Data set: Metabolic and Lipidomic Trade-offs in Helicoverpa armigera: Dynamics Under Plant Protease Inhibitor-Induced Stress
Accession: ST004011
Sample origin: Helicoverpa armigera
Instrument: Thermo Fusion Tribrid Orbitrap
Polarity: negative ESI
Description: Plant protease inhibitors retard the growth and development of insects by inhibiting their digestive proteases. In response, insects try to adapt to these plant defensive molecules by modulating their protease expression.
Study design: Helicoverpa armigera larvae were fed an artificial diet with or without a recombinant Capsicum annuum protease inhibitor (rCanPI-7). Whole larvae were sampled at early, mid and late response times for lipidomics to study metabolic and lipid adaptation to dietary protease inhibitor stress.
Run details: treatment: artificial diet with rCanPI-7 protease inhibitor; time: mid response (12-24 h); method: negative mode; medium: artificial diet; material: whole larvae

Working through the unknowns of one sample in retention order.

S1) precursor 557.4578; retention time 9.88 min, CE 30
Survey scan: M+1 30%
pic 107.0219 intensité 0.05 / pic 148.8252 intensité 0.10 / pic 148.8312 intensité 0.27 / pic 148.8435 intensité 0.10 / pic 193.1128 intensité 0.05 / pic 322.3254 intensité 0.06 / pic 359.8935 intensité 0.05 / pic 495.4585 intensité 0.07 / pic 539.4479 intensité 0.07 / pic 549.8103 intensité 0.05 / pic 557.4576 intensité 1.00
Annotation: Losses from the precursor: H2O to 539.4479. Fragments: 539.4479 C36H59O3-, 495.4585 C35H59O-. Best ion formula, uncertain: C36H61O4-.

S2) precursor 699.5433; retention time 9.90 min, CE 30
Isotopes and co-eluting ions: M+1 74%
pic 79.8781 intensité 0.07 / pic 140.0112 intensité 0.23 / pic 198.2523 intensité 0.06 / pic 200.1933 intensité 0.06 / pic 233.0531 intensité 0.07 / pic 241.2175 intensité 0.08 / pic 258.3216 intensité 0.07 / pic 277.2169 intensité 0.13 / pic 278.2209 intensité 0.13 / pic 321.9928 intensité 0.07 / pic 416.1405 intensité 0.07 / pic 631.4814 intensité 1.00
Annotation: Losses from the precursor: C5H8 to 631.4814. Tentative formulas, best first: C39H76N2O6P- 0.36.

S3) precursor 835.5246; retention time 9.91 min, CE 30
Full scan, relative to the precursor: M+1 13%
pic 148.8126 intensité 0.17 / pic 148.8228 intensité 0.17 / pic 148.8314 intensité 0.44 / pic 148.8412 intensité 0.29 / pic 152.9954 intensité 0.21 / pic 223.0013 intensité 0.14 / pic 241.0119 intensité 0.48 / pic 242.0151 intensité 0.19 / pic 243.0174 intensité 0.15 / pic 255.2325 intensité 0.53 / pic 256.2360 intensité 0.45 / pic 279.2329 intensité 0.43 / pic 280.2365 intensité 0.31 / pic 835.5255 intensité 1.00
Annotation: Composition C43H78O13P-; not identified further. The selected precursor is its M+2 isotope peak.

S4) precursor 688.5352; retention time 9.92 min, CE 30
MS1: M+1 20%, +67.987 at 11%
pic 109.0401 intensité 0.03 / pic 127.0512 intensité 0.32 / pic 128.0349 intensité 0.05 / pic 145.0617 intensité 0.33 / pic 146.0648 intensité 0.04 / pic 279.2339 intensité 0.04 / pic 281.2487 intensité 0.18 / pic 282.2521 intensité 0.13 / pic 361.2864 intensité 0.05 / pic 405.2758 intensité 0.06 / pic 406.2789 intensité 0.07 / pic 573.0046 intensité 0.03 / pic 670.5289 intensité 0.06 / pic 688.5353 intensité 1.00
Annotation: Best ion formula, uncertain: C41H71N2O6-. The selected precursor is its M+1 isotope peak. Confidence 0.78.

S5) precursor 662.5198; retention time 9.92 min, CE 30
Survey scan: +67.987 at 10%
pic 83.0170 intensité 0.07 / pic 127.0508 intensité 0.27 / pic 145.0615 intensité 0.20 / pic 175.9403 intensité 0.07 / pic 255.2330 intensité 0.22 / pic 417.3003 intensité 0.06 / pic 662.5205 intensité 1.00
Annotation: Best ion formula, uncertain: C39H69N2O6-. The selected precursor is its M+1 isotope peak. Confidence 0.73.

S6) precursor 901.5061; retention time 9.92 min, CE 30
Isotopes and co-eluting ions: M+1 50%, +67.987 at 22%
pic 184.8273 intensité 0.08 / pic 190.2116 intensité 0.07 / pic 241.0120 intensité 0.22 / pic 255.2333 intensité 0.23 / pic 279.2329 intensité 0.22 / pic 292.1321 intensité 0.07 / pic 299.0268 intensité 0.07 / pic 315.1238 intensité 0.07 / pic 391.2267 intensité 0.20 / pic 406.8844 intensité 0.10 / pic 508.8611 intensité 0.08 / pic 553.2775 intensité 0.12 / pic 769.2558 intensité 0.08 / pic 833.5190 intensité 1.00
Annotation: Likely the lipid PI 34:2 (C43H79O13P, [M-H+HCOONa]-). This ion alone may not settle the call. Confidence 0.84.

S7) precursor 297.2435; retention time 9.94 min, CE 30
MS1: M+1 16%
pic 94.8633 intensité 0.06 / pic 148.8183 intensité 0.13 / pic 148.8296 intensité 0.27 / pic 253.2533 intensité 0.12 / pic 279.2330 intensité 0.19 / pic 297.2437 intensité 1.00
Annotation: Losses from the precursor: H2O to 279.2330, CO2 to 253.2533. Composition C18H33O3-; not identified further. May be an in-source fragment.

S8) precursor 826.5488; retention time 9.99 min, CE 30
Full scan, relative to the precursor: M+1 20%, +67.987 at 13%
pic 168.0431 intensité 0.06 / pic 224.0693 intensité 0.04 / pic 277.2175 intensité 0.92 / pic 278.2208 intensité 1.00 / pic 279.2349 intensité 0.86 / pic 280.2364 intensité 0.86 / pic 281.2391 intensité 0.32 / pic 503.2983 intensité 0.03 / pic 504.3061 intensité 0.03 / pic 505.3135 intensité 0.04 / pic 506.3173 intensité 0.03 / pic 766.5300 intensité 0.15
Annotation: Losses from the precursor: C2H4O2 to 766.5300. Best ion formula, uncertain: C45H79NO10P-. The selected precursor is its M+2 isotope peak.

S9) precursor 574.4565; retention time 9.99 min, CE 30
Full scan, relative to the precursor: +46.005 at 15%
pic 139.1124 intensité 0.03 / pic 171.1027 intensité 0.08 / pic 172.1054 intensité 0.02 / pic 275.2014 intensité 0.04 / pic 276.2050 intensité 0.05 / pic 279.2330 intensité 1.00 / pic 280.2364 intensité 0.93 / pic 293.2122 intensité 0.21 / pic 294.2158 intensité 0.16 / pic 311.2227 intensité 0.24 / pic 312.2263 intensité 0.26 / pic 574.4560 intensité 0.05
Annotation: Composition C36H61O5-; not identified further. The selected precursor is its M+1 isotope peak. Confidence 0.98.

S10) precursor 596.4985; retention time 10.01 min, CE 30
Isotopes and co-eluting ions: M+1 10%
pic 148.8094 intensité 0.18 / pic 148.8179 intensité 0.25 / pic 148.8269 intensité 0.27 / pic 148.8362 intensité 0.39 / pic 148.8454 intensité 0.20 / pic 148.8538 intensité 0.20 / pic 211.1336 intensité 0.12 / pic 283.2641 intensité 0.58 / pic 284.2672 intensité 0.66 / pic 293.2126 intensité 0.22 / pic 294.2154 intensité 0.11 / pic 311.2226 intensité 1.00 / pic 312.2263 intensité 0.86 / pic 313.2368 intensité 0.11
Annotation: Composition C36H67O6-; not identified further. The selected precursor is its M+1 isotope peak.

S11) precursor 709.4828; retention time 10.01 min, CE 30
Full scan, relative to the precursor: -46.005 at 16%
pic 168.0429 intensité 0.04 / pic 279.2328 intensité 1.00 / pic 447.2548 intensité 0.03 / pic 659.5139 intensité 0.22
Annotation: Composition C40H70O8P-; not identified further. Likely class: Glycerophospholipids. A better scan would help confirm this. Confidence 0.98.

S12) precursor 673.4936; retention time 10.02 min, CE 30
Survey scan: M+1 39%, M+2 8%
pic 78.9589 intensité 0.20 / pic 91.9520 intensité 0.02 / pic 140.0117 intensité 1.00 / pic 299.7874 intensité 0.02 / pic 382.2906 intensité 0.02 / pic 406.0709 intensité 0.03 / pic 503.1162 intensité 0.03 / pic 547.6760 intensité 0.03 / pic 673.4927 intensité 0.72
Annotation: Fragments: 140.0117 C2H7NO4P-, 78.9589 O3P-. Likely the lipid PE-Cer 34:2;O3 (C36H71N2O7P, [M-H]-). Confidence 0.82.

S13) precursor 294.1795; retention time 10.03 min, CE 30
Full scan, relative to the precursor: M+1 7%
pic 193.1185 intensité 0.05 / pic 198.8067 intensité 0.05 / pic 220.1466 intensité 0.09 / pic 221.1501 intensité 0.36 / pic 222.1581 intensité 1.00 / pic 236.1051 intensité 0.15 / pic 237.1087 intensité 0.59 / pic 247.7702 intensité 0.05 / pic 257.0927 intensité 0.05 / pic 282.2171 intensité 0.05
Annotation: Composition C17H25O4-; not identified further. The selected precursor is its M+1 isotope peak.

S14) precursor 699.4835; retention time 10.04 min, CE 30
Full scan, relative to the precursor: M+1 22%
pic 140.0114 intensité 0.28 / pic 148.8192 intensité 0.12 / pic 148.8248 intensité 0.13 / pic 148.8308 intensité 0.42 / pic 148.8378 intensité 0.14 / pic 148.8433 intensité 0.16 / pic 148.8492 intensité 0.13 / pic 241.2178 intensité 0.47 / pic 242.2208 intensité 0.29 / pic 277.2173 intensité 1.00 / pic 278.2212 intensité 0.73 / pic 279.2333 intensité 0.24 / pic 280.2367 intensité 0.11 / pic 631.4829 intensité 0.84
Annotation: Composition C38H69NO8P-; not identified further. The selected precursor is its M+1 isotope peak.

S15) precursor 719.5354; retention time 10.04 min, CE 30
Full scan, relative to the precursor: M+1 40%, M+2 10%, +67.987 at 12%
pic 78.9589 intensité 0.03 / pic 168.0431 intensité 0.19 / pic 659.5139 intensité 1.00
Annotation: Losses from the precursor: C2H4O2 to 659.5139. Likely the lipid SM 32:1;O2 (C37H75N2O6P, [M+HCOO]-). Confidence 0.87.

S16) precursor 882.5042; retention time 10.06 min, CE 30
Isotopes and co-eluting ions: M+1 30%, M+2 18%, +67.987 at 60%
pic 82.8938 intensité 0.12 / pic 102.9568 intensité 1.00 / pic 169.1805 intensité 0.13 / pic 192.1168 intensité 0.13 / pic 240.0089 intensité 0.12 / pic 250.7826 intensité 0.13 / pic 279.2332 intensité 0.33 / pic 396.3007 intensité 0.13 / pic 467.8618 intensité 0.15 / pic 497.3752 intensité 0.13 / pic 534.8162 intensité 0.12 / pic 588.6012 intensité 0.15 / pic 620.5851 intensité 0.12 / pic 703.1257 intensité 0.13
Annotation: Best ion formula, uncertain: C45H79ClNNaO10P-. This ion alone may not settle the call. Confidence 0.69.

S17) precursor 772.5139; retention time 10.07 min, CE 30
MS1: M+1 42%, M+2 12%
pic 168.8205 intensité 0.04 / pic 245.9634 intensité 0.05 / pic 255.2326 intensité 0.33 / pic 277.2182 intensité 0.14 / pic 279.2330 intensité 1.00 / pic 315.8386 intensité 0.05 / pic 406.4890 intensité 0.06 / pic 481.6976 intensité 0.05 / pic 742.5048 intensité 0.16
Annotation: Losses from the precursor: CH2O to 742.5048. Fragments: 742.5048 C40H73NO9P-, 279.2330 C18H31O2-, 277.2182 C18H29O2-, 255.2326 C16H31O2-. Ion C41H75NO10P-, likely [M-H]- of C41H76NO10P; structure open. Confidence 0.71.

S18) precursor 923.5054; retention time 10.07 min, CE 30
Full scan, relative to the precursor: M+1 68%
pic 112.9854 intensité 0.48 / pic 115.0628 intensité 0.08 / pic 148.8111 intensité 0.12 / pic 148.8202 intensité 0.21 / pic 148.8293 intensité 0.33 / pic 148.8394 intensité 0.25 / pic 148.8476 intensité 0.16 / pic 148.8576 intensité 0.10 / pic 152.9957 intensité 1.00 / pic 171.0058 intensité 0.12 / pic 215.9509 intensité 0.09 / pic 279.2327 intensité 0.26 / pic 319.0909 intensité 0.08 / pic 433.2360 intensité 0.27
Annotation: [M-H]- of C45H82O15P2: DLCL 36:4, CCCCCC=CC=CCCCCCCCCC(=O)OCC(O)COP(=O)(O)OCC(O)COP(=O)(O)OCC(O)COC(=O)CCCCCCCCC=CC=CCCCCC, or an isomer much like it. Likely class: Glycerophospholipids. A better scan would help confirm this. Confidence 0.92.
Candidates for C45H82O15P2 [M-H]-, with the chance of each: DLCL 36:4, CCCCCC=CC=CCCCCCCCCC(=O)OCC(O)COP(=O)(O)OCC(O)COP(=O)(O)OCC(O)COC(=O)CCCCCCCCC=CC=CCCCCC: 38% | other: 62%

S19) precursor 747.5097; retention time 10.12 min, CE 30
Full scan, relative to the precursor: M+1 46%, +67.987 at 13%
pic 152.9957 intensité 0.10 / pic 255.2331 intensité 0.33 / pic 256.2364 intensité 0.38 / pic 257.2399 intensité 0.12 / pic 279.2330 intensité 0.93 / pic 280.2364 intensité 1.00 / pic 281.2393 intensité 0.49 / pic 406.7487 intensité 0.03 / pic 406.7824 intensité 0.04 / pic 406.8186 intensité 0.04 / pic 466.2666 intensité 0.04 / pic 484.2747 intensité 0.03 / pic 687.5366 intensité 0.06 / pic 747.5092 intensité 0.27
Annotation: Best ion formula, uncertain: C40H74O10P-. The selected precursor is its M+2 isotope peak. Confidence 0.79.

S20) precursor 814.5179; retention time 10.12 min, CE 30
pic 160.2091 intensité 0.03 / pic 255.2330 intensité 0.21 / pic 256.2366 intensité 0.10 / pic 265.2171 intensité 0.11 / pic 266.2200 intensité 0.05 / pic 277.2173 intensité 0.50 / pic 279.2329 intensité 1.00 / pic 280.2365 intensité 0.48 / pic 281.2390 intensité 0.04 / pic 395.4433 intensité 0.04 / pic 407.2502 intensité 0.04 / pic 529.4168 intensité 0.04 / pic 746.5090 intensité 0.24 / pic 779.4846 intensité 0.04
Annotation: Ion C44H78ClNO8P-, likely [M+Cl]- of C44H78NO8P; structure open. A better scan would help confirm this. Confidence 0.78. The spectrum may be mixed.

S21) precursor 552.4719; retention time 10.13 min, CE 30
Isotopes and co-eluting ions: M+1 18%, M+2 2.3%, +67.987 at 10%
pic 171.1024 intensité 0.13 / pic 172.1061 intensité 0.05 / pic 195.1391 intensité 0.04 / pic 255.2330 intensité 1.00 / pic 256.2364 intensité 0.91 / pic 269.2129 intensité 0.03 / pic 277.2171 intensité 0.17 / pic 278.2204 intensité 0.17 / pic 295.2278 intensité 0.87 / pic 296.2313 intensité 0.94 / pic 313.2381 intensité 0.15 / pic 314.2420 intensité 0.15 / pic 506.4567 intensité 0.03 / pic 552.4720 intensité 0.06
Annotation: Composition C34H63O5-; not identified further. The selected precursor is its M+1 isotope peak. Confidence 0.98.

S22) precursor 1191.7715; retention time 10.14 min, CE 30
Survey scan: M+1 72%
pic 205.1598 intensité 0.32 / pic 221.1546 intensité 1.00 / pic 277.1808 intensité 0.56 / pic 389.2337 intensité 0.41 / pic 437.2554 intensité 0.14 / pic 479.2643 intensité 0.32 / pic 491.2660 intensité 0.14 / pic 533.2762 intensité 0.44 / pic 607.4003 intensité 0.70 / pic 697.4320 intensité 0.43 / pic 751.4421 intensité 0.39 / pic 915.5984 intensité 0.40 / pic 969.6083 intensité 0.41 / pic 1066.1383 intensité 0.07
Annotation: Assigned ions: 969.6083 C59H85O11-, 915.5984 C56H83O10-, 697.4320 C41H61O9-, 389.2337 C23H33O5-, 277.1808 C17H25O3-, 221.1546 C14H21O2-. Best ion formula, uncertain: C73H107O13-. Confidence 0.57.

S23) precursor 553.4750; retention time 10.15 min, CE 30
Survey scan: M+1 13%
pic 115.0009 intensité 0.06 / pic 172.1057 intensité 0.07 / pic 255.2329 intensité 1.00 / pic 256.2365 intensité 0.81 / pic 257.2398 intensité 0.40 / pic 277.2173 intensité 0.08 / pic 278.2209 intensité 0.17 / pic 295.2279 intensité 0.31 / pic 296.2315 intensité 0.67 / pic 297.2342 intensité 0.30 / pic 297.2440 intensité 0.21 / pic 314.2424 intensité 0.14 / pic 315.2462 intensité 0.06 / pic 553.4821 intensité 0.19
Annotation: Best ion formula, uncertain: C34H63O5-. The selected precursor is its M+2 isotope peak.

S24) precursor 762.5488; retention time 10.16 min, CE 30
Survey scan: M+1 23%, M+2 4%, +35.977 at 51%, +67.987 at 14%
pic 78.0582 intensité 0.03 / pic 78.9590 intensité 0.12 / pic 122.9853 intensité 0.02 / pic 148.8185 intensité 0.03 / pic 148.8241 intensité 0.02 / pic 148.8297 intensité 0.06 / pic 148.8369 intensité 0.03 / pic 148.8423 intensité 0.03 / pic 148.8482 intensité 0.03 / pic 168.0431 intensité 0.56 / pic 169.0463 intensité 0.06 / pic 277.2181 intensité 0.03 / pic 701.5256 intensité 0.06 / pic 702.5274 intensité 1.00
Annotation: Losses from the precursor: C2H4O2 to 702.5274. Composition C40H78N2O9P-; not identified further. The selected precursor is its M+1 isotope peak.

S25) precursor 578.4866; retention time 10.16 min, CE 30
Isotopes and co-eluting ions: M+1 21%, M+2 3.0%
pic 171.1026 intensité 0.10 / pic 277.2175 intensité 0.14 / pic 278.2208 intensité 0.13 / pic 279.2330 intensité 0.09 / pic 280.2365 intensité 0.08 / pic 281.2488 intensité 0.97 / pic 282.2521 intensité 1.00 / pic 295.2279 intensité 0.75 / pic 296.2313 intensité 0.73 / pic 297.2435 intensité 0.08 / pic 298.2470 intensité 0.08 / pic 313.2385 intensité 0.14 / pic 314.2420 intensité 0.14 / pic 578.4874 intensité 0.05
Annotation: Composition C36H65O5-; not identified further. The selected precursor is its M+1 isotope peak. Confidence 0.98.

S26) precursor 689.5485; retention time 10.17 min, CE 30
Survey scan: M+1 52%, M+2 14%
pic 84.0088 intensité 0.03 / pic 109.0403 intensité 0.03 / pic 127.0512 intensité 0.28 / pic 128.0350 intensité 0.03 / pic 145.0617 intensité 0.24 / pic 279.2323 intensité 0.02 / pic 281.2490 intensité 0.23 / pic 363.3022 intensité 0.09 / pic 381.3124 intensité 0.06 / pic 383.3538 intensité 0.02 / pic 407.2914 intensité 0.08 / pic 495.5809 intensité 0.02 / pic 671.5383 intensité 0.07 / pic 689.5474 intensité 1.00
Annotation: Losses from the precursor: H2O to 671.5383. Peaks explained: 363.3022 C22H39N2O2-, 281.2490 C18H33O2-, 145.0617 C5H9N2O3-, 127.0512 C5H7N2O2-. Ion C41H73N2O6-, likely [M-H]- of C41H74N2O6; structure open. Likely class: Carboxylic acids and derivatives. Confidence 0.88.
Candidates for C41H74N2O6 [M-H]-, with the chance of each: CCCCCCCCC=CCCCCCCCC(=O)OCCCCCCCCC=CCCCCCCCC(=O)NC(CCC(N)=O)C(=O)O (in silico): 7% | CCCCCCCCC=CCCCCCCCC(=O)OC(CC=CCCCCCCCC(=O)NC(CCC(N)=O)C(=O)O)CCCCCC (in silico): 7% | CCCCCCCCC=CCCCCCCCC(=O)OC(C)CCCCCCC=CCCCCCCCC(=O)NC(CCC(N)=O)C(=O)O (in silico): 5% | other: 81%

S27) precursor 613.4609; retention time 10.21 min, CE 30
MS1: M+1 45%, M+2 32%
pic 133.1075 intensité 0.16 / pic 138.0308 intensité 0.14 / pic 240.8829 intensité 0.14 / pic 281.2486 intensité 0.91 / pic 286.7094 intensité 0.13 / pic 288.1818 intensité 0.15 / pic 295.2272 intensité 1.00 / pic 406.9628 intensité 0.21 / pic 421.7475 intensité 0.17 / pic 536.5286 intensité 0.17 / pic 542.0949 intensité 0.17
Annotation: Ion C36H66ClO5-, likely [M+Cl]- of C36H66O5; structure open. This ion alone may not settle the call. Confidence 0.90.

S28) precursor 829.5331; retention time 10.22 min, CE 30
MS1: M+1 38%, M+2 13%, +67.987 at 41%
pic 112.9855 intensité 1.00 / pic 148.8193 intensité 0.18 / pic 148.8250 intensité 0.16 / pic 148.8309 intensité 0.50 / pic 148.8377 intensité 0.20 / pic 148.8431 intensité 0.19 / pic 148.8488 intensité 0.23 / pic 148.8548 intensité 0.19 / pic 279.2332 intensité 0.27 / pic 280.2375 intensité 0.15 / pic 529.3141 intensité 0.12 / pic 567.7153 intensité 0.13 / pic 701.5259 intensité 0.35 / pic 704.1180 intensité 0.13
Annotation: Best ion formula, uncertain: C41H79N2NaO11P-. This ion alone may not settle the call.

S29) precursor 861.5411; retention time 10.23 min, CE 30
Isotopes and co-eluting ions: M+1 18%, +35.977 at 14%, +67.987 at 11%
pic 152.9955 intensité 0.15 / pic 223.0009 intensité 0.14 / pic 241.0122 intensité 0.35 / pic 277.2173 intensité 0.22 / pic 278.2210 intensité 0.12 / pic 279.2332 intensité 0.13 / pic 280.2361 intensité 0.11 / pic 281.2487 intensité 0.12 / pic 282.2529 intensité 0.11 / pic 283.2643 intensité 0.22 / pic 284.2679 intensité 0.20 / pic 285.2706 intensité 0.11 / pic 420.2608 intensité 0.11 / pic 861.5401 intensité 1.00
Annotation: A weak lead: PI 36:3, C45H81O13P, [M-H]-. The selected precursor is its M+2 isotope peak. Confidence 0.67.
